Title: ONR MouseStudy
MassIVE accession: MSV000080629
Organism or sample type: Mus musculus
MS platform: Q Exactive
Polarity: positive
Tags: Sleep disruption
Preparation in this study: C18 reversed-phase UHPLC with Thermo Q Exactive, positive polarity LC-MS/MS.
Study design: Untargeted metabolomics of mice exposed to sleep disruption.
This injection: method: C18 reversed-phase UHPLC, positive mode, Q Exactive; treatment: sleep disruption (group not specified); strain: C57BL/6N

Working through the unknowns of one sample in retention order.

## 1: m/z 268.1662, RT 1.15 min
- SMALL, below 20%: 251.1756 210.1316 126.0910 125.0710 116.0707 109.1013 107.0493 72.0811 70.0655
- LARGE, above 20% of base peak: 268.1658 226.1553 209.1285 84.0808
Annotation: Tentative composition C13H22N3O3+. Estimated probability 0.74.

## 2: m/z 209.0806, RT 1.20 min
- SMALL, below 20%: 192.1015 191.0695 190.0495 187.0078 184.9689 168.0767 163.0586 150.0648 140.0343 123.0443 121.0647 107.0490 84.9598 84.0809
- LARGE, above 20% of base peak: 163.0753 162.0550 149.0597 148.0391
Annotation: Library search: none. No confident formula. Losses from the precursor: H2O to 191.0695, CH2O2 to 163.0753, C2H4O2 to 149.0597. Fragments with one fitting formula: 140.0343 C6H6NO3+, 123.0443 C7H7O2+.

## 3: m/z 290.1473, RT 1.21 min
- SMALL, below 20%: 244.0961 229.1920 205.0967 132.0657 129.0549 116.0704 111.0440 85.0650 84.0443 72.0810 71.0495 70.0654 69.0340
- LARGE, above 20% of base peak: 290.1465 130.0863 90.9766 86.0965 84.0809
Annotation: Tentative composition C13H21N3NaO3+. Another ion of the same compound would help confirm this. Estimated probability 0.71.

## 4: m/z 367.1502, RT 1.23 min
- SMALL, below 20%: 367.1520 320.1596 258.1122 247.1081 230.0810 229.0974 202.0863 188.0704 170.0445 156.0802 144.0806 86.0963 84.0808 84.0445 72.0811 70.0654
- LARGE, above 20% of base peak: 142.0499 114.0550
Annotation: Tentative composition C17H23N2O7+. Estimated probability 0.72.

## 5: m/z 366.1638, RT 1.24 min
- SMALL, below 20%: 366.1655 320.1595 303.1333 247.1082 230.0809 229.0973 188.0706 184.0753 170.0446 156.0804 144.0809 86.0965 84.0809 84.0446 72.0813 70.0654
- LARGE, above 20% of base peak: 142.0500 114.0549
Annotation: Tentative composition C15H25N3NaO6+. Another ion of the same compound would help confirm this. Estimated probability 0.90.

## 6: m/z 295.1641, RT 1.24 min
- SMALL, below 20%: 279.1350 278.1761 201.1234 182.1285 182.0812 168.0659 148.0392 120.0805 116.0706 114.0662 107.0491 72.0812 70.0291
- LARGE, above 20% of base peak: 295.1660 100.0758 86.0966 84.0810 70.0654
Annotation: [M+H]+ of C15H22N2O4; probably H-Leu-Tyr-OH, CC(C)CC(N)C(=O)NC(Cc1ccc(O)cc1)C(=O)O or a near isomer. Likely class: Carboxylic acids and derivatives. Estimated probability 0.78.
Chance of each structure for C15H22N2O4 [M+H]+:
H-Leu-Tyr-OH, CC(C)CC(N)C(=O)NC(Cc1ccc(O)cc1)C(=O)O (0.30)
Ile-Tyr, CCC(C)C(N)C(=O)NC(Cc1ccc(O)cc1)C(=O)O (0.09)
something else (0.61)

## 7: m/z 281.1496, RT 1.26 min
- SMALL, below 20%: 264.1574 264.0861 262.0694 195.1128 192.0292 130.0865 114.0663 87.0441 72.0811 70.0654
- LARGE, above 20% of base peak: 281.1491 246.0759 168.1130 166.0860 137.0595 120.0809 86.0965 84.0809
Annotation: Tentative composition C14H21N2O4+. Estimated probability 0.53.

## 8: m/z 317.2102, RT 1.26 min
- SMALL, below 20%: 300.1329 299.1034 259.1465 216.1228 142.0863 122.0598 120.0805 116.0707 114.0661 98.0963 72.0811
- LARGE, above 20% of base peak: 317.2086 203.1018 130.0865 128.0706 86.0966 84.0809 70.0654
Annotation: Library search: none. No confident formula. Fragments with one fitting formula: 116.0707 C5H10NO2+, 98.0963 C6H12N+, 86.0966 C5H12N+, 84.0809 C5H10N+, 70.0654 C4H8N+. Possible markers: 86.0966 (leucine or isoleucine immonium), 84.0809 (lysine or pipecolate immonium), 70.0654 (proline immonium).

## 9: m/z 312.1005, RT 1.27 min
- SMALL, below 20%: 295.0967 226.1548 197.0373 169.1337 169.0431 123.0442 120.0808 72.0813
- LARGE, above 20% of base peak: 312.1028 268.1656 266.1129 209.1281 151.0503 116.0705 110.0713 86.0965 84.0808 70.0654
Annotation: Tentative composition C13H18N3O4S+. Estimated probability 0.66.

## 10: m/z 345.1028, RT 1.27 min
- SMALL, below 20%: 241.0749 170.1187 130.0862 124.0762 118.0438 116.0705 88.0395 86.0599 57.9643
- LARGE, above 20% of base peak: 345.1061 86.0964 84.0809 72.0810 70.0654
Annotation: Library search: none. No confident formula. Fragments with one fitting formula: 116.0705 C5H10NO2+, 86.0964 C5H12N+, 84.0809 C5H10N+, 72.0810 C4H10N+, 70.0654 C4H8N+. Possible markers: 86.0964 (leucine or isoleucine immonium), 84.0809 (lysine or pipecolate immonium), 70.0654 (proline immonium).

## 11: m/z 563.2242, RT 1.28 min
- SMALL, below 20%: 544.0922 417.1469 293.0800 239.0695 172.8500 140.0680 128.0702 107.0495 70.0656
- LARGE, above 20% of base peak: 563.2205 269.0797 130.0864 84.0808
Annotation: Tentative composition C27H35N2O11+. Estimated probability 0.72.

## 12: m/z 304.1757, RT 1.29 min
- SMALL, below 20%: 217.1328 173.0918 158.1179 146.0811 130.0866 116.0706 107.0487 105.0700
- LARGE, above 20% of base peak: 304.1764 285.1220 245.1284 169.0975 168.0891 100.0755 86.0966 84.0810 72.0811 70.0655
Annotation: Tentatively N=C(N)NCCCC1NC(=O)C(Cc2ccccc2)NC1=O or a related isomer (C15H21N5O2, [M+H]+). A better scan would help confirm this. Estimated probability 0.63.
Chance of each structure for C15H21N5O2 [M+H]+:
N=C(N)NCCCC1NC(=O)C(Cc2ccccc2)NC1=O (0.63)
something else (0.37)

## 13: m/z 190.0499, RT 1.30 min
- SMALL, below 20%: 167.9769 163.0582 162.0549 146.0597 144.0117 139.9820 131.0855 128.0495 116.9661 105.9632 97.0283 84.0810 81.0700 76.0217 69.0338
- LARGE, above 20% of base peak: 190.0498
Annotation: Tentatively Kynurenic acid, O=C(O)c1cc(=O)c2ccccc2[nH]1 (C10H7NO3, [M+H]+). Likely class: Quinolines and derivatives. Estimated probability 0.59.
Chance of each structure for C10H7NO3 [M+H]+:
Kynurenic acid, O=C(O)c1cc(=O)c2ccccc2[nH]1 (0.59)
something else (0.41)

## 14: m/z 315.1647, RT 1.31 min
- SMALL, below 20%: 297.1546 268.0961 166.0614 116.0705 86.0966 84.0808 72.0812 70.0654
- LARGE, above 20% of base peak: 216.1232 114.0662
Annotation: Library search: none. Tentative formulas, best first: C13H23N4O5+ 0.49. Fragments with one fitting formula: 116.0705 C5H10NO2+, 86.0966 C5H12N+, 84.0808 C5H10N+, 70.0654 C4H8N+. Possible markers: 70.0654 (proline immonium).

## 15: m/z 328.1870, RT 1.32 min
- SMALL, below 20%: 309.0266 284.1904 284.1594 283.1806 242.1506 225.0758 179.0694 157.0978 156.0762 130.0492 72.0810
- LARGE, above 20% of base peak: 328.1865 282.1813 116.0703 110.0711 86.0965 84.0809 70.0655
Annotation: Likely formula C15H25N3O5 ([M+H]+, ion C15H26N3O5+). Likely class: Carboxylic acids and derivatives. Estimated probability 0.86.
Chance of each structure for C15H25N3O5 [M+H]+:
O=C(CCCCCCC(O)CO)NC(Cc1cnc[nH]1)C(=O)O (in silico) (0.11)
something else (0.89)

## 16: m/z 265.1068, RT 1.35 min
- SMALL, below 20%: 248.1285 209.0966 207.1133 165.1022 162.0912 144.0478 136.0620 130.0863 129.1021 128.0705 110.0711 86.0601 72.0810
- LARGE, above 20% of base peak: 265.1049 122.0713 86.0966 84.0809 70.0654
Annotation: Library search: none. No confident formula. Fragments with one fitting formula: 86.0966 C5H12N+, 86.0601 C4H8NO+, 84.0809 C5H10N+, 72.0810 C4H10N+, 70.0654 C4H8N+. Possible markers: 86.0966 (leucine or isoleucine immonium), 84.0809 (lysine or pipecolate immonium), 70.0654 (proline immonium).

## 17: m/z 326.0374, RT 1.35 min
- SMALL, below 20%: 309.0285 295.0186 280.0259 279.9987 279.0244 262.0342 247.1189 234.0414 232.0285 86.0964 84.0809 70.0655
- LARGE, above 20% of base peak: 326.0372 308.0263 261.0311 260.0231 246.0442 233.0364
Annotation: Likely Urothion, CSc1c(C(O)CO)sc2nc3nc(N)[nH]c(=O)c3nc12 (C11H11N5O3S2, [M+H]+). Likely class: Pteridines and derivatives. Estimated probability 0.77.
Chance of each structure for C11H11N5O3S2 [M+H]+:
Urothion, CSc1c(C(O)CO)sc2nc3nc(N)[nH]c(=O)c3nc12 (0.77)
something else (0.23)

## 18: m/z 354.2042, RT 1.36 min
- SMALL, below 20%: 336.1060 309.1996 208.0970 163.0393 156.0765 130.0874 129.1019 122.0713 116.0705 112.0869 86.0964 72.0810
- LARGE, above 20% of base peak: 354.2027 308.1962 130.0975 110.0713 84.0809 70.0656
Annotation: Likely formula C17H27N3O5 ([M+H]+, ion C17H28N3O5+). Estimated probability 0.72.

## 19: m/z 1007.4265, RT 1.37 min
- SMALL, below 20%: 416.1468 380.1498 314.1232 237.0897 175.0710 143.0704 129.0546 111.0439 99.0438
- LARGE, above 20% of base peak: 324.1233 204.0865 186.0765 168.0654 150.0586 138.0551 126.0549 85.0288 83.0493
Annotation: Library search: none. No confident formula. Fragments with one fitting formula: 85.0288 C4H5O2+.

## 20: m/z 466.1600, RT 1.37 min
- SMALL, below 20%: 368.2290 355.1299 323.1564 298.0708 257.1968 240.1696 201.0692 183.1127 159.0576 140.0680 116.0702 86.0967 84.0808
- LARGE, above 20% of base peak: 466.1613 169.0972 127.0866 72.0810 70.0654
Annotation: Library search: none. No confident formula. Fragments with one fitting formula: 116.0702 C5H10NO2+, 86.0967 C5H12N+, 84.0808 C5H10N+, 72.0810 C4H10N+, 70.0654 C4H8N+. Possible markers: 84.0808 (lysine or pipecolate immonium), 70.0654 (proline immonium).

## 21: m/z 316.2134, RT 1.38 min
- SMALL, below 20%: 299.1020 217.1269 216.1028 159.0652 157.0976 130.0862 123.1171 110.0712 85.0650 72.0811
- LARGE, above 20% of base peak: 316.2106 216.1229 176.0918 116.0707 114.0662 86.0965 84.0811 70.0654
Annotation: Tentative composition C16H30NO5+. A better scan would help confirm this. Estimated probability 0.67.
Chance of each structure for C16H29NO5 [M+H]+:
COC(=O)CCC(=O)OCCN1C(C)(C)CC(O)CC1(C)C (0.24)
C=C(CC(=O)OC)OOCCN1C(C)(C)CC(O)CC1(C)C (0.17)
COC(=O)CCC(=O)OCCN1C(C)(C)CCC(O)C1(C)C (0.05)
something else (0.54)

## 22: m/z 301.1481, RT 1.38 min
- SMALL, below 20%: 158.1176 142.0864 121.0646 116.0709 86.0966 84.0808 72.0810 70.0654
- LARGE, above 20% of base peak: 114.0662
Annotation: Likely formula C12H20N4O5 ([M+H]+, ion C12H21N4O5+). Estimated probability 0.84.

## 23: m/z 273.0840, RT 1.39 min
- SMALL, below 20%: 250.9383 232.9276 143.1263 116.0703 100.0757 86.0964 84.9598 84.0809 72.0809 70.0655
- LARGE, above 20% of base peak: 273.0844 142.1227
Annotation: Composition C12H14N2NaO4+; not identified further. Another ion of the same compound would help confirm this.

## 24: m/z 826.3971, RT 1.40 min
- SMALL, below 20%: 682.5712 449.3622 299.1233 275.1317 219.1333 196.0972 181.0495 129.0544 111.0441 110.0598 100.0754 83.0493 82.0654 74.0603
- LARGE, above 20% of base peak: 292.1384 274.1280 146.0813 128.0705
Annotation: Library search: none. No confident formula. Fragments with one fitting formula: 146.0813 C6H12NO3+, 82.0654 C5H8N+, 74.0603 C3H8NO+.

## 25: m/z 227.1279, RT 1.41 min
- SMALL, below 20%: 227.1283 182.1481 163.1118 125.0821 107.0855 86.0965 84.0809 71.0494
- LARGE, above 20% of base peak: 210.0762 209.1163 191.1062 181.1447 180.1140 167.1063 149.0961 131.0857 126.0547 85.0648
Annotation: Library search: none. No confident formula. Losses from the precursor: 2 H2O to 191.1062, C2H4O2 to 167.1063, CH2O2 + H2O to 163.1118. Fragments with one fitting formula: 107.0855 C8H11+, 86.0965 C5H12N+, 84.0809 C5H10N+, 71.0494 C4H7O+. Possible markers: 86.0965 (leucine or isoleucine immonium), 84.0809 (lysine or pipecolate immonium).
